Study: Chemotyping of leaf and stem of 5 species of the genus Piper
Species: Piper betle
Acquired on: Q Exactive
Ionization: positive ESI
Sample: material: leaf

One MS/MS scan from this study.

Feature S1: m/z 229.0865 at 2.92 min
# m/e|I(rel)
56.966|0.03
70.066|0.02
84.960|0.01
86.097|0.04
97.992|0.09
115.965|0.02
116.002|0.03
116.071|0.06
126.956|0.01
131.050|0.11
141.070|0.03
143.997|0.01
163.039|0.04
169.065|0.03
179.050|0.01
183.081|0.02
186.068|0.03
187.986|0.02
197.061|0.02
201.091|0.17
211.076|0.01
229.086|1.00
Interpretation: Losses from the precursor: CO to 201.091, CH2O2 to 183.081, C2H4O2 to 169.065. Fragments with one fitting formula: 141.070 C11H9+. No confident formula. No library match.
